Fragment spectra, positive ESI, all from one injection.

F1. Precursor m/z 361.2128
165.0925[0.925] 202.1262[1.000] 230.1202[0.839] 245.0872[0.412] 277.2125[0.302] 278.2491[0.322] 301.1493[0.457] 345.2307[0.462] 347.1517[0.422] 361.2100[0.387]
Tentative composition C20H29N2O4+. Some main peaks are unassigned, so the spectrum may be mixed. Eluted at 298 s.

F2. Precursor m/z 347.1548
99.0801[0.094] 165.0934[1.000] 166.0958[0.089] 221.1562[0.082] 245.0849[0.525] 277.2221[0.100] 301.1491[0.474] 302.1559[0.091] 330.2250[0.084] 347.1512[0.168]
Ion C16H27O6S+, likely [M+H]+ of C16H26O6S; structure open. (p = 0.78). Eluted at 296 s.
Assigned peaks: m/z 99.0801 C6H11O+; m/z 165.0934 C10H13O2+; m/z 245.0849 C11H17O4S+; m/z 301.1491 C15H25O4S+; m/z 347.1512 precursor

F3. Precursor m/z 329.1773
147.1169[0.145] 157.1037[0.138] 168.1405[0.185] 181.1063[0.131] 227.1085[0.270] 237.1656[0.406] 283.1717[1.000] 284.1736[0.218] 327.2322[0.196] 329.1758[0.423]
Tentative composition C20H25O4+. (p = 0.84). Eluted at 292 s.
Assigned peaks: m/z 147.1169 C11H15+; m/z 227.1085 C15H15O2+; m/z 237.1656 C18H21+; m/z 283.1717 C19H23O2+; m/z 329.1758 precursor

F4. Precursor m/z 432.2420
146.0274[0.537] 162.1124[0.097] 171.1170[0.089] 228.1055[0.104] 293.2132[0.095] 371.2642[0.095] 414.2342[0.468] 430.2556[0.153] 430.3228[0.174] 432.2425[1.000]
Losses from the precursor: H2O to 414.2342. Eluted at 291 s.

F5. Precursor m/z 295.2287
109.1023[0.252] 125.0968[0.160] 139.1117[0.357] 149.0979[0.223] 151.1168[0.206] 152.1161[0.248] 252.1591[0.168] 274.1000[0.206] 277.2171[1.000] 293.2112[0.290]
Composition C18H31O3+; not identified further. Eluted at 294 s.

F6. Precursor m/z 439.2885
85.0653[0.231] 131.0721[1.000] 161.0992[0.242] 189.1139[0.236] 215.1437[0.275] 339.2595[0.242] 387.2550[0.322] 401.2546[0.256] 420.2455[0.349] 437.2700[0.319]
Tentative composition C21H43O9+. This scan alone may not settle the call. Eluted at 288 s.

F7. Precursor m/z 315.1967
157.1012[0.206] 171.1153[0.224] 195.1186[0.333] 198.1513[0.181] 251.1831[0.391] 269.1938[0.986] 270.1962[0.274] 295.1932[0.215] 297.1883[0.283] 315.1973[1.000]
Ion C20H27O3+, likely [M+H]+ of C20H26O3; structure open. (p = 0.77). Eluted at 291 s.
Assigned peaks: m/z 157.1012 C12H13+; m/z 195.1186 C15H15+; m/z 251.1831 C19H23+; m/z 269.1938 C19H25O+; m/z 297.1883 C20H25O2+; m/z 315.1973 precursor
Ranked candidates for C20H28O4 [M+H-H2O]+: CC(C)(O)c1ccc2c(c1)C(O)CC1C(C)(C(=O)O)CCCC21C: 0.18; not listed: 0.82

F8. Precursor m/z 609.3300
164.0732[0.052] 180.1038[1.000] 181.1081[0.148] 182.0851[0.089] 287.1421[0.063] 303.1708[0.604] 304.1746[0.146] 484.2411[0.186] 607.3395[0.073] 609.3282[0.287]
Ion C33H45N4O7+, likely [M+H]+ of C33H44N4O7; structure open. Class: Tetrapyrroles and derivatives. (p = 0.83). Eluted at 283 s.
Assigned peaks: m/z 180.1038 C10H14NO2+; m/z 609.3282 precursor
Ranked candidates for C33H44N4O7 [M+H]+: CCC1=C(C)C(Cc2[nH]c(Cc3[nH]c(CC4NC(=O)C(C)=C4CCO)c(C)c3CCC(=O)O)c(CCC(=O)O)c2C)NC1=O: 0.30; CC=C1C(=O)NC(Cc2[nH]c(Cc3[nH]c(=CC4NC(=O)C(C)C4CC)c(=CO)c3CCC(=O)O)c(CCC(=O)O)c2C)C1C: 0.04; CCC1C(=O)NC(Cc2[nH]c(Cc3[nH]c(C=C4NC(=O)C(C)C4CC)c(C)c3CCC(=O)O)c(CCC(=O)O)c2C)C1=CO: 0.04; not listed: 0.62

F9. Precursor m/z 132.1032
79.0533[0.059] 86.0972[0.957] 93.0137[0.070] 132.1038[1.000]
Ion C6H14NO2+, likely [M+H]+ of C6H13NO2; structure open. Class: Carboxylic acids and derivatives. (p = 0.89). Eluted at 297 s.
Assigned peaks: m/z 79.0533 C6H7+; m/z 86.0972 C5H12N+; m/z 132.1038 precursor
Ranked candidates for C6H13NO2 [M+H]+: Isoleucine, CCC(C)C(N)C(=O)O: 0.30; Leucine, CC(C)CC(N)C(=O)O: 0.04; not listed: 0.66

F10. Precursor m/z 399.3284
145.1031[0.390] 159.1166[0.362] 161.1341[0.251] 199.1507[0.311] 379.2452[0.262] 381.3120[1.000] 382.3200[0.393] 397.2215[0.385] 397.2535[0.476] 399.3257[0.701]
Composition C27H43O2+; not identified further. This scan alone may not settle the call. Eluted at 297 s.

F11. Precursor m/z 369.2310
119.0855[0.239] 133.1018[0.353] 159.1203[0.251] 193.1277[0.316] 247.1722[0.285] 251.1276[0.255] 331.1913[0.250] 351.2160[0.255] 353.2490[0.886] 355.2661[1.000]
Tentative composition C20H33O6+. This ion alone may not settle the call. Eluted at 289 s.

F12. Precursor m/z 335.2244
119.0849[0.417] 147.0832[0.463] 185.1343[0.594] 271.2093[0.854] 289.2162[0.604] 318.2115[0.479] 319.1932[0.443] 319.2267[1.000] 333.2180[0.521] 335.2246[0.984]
Ion C20H31O4+, likely [M+H]+ of C20H30O4; structure open. Eluted at 289 s.

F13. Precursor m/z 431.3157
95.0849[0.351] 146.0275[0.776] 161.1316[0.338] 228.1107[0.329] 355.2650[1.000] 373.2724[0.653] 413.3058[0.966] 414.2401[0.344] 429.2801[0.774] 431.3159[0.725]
Tentative composition C27H43O4+. (p = 0.83). Eluted at 297 s.
Assigned peaks: m/z 95.0849 C7H11+; m/z 355.2650 C24H35O2+; m/z 373.2724 C24H37O3+; m/z 413.3058 C27H41O3+; m/z 431.3159 precursor

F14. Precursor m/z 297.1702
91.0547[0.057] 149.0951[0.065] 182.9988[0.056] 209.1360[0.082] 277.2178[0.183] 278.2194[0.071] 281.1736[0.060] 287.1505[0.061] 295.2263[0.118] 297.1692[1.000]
Composition C14H26NaO5+; not identified further. This ion alone may not settle the call. Eluted at 296 s.

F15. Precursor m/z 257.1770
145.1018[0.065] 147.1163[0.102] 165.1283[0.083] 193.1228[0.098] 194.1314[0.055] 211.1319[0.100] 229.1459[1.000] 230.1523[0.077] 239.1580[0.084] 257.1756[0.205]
Ion C14H25O4+, likely [M+H]+ of C14H24O4; structure open. This scan alone may not settle the call. (p = 0.87). Eluted at 296 s.
Assigned peaks: m/z 145.1018 C11H13+; m/z 147.1163 C11H15+; m/z 165.1283 C11H17O+; m/z 193.1228 C12H17O2+; m/z 229.1459 C12H21O4+; m/z 257.1756 precursor
Ranked candidates for C14H24O4 [M+H]+: CCOC(=O)CCCCCCCC1CCC(=O)O1 (in silico): 0.15; not listed: 0.85

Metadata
Organism or sample type: Mus musculus
Mass spectrometer: maXis
Study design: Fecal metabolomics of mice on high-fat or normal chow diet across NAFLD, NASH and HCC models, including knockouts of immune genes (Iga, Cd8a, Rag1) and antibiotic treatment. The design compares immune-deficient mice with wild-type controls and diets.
Genotype: Cd8a knockout
Health: obese, CD8KO
Method: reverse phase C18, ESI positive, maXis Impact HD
Extract: ethanol-water (9:1)
Time: 6 months
Antibiotics: none
Treatment: high-fat diet
Material: feces
Strain: C57Bl/6
Title: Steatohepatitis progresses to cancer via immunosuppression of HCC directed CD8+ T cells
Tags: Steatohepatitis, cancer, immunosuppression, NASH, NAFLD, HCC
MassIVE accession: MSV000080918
